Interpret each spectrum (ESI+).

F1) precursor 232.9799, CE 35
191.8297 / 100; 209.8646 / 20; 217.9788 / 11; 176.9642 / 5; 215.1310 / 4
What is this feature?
Likely inorganic or metal-containing ion. This scan alone may not settle the call. (p = 0.78). tR 8.9 min.

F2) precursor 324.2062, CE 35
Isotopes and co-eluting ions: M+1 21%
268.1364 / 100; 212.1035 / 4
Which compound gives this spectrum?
Best ion formula, uncertain: C20H26N3O+. This scan alone may not settle the call. Some main peaks are unassigned, so the spectrum may be mixed. tR 8.9 min.

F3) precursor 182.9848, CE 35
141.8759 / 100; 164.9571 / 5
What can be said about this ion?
Likely inorganic or metal-containing ion. (p = 0.65) The spectrum may be mixed. tR 8.9 min.

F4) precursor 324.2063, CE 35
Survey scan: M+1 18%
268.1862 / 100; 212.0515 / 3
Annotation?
Best ion formula, uncertain: C20H26N3O+. This scan alone may not settle the call. Some main peaks are unassigned, so the spectrum may be mixed. tR 9.0 min.

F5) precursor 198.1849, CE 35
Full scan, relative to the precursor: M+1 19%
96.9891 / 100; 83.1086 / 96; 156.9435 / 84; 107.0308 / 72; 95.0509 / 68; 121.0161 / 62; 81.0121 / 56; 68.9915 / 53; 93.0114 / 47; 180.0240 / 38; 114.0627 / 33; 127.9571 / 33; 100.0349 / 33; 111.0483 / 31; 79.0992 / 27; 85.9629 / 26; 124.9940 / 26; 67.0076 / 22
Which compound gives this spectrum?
Best ion formula, uncertain: C12H24NO+. Some main peaks are unassigned, so the spectrum may be mixed. tR 9.2 min.

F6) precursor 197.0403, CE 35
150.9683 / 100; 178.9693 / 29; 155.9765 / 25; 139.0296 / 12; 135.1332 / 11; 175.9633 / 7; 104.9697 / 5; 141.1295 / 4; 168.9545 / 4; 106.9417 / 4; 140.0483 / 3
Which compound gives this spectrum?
Likely inorganic or metal-containing ion. (p = 0.65) The spectrum may be mixed. tR 9.2 min.

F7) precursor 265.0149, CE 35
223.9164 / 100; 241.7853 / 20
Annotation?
Likely inorganic or metal-containing ion. This scan alone may not settle the call. (p = 0.78) The spectrum may be mixed. tR 9.3 min.

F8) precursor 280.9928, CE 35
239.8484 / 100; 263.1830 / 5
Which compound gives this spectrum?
Likely inorganic or metal-containing ion. (p = 0.65). tR 9.3 min.

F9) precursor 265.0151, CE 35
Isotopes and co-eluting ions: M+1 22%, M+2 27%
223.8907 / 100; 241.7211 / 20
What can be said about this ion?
Likely inorganic or metal-containing ion. This scan alone may not settle the call. (p = 0.78). tR 9.3 min.

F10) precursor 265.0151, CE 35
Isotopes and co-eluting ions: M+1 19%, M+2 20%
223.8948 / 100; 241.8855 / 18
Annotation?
Likely inorganic or metal-containing ion. This scan alone may not settle the call. (p = 0.78). tR 9.3 min.

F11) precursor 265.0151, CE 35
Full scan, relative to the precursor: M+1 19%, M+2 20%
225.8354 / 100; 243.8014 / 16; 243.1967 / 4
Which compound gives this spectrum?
Likely inorganic or metal-containing ion. This scan alone may not settle the call. (p = 0.78). tR 9.3 min.

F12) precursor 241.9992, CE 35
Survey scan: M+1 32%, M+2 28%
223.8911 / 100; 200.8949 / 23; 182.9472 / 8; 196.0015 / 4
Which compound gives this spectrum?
Likely inorganic or metal-containing ion. (p = 0.65). tR 9.4 min.

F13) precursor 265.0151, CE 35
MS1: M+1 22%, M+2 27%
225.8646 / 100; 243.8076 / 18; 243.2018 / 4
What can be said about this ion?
Likely inorganic or metal-containing ion. This scan alone may not settle the call. (p = 0.78). tR 9.4 min.

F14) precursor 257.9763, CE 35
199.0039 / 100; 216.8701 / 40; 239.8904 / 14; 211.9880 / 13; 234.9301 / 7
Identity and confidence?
Likely inorganic or metal-containing ion. This scan alone may not settle the call. (p = 0.78). tR 9.4 min.

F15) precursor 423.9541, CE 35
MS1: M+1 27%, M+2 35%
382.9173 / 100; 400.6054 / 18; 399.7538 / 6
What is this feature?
Likely inorganic or metal-containing ion. This scan alone may not settle the call. (p = 0.78). tR 9.4 min.

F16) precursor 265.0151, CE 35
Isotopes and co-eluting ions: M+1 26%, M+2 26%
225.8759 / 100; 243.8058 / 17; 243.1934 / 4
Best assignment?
Likely inorganic or metal-containing ion. This scan alone may not settle the call. (p = 0.78). tR 9.4 min.

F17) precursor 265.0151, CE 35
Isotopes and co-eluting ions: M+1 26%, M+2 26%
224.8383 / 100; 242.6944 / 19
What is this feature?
Likely inorganic or metal-containing ion. This scan alone may not settle the call. (p = 0.78). tR 9.4 min.

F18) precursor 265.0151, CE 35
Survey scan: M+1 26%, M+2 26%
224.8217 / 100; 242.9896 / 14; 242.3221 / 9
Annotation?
Likely inorganic or metal-containing ion. This scan alone may not settle the call. (p = 0.78). tR 9.4 min.

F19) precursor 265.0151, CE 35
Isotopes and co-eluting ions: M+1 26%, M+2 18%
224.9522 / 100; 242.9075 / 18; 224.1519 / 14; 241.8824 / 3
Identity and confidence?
Likely inorganic or metal-containing ion. (p = 0.65). tR 9.5 min.

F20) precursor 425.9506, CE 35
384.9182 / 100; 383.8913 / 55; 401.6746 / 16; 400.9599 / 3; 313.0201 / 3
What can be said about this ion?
Likely inorganic or metal-containing ion. (p = 0.65) The spectrum may be mixed. tR 9.5 min.

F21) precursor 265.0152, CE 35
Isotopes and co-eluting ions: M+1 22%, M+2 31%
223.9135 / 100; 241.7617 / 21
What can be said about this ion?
Likely inorganic or metal-containing ion. This scan alone may not settle the call. (p = 0.78). tR 9.7 min.

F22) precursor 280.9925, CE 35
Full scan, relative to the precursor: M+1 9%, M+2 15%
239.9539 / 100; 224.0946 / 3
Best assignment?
Formula candidates: C11H10BrN2O2+ 0.12. tR 9.7 min.

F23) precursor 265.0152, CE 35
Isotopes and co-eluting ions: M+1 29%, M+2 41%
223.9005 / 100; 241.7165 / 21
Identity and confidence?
Likely inorganic or metal-containing ion. This scan alone may not settle the call. (p = 0.78). tR 9.7 min.

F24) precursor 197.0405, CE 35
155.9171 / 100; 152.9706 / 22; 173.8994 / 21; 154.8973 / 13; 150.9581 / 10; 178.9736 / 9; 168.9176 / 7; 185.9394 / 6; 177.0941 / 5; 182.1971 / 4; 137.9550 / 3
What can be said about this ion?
Likely inorganic or metal-containing ion. (p = 0.65). tR 9.7 min.

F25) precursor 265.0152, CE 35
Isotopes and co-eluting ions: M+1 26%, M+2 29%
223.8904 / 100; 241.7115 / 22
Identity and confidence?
Likely inorganic or metal-containing ion. This scan alone may not settle the call. (p = 0.78). tR 9.7 min.

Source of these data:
Listed for the study as a whole: Petroselinum crispum, blank sample
Instrument: LTQ-FT (Thermo Fisher Scientific)
Run details: cultivar: Paramount; organism: Petroselinum crispum; tissue: shoot; treatment: cultivation shelf grown
Data set: LC-MS analysis of parsley
